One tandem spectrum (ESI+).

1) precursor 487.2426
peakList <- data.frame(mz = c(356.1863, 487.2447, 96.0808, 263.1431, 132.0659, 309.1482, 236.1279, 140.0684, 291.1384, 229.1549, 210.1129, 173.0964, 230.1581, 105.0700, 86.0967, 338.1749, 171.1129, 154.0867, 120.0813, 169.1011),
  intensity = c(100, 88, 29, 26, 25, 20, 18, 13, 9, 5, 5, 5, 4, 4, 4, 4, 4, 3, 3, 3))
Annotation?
Tentative composition C26H35N2O7+. Another ion of the same compound would help confirm this. Confidence 0.55. tR 2.1 min.
Peak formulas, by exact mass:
- m/z 487.2447 C26H35N2O7+ precursor
- m/z 356.1863 C21H26NO4+
- m/z 309.1482 C20H21O3+
- m/z 291.1384 C20H19O2+
- m/z 263.1431 C19H19O+
- m/z 236.1279 C13H18NO3+
- m/z 229.1549 C11H21N2O3+
- m/z 210.1129 C11H16NO3+
- m/z 173.0964 C12H13O+
- m/z 132.0659 C5H10NO3+
- m/z 105.0700 C8H9+
- m/z 96.0808 C6H10N+
- m/z 86.0967 C5H12N+

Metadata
Organism: Amycolatopsis
Instrument: Q-Exactive
Study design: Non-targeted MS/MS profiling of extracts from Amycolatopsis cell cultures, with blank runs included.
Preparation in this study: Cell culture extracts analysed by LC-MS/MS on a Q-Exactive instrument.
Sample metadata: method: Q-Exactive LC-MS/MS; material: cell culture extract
Project: Amycolatopsis Extracts
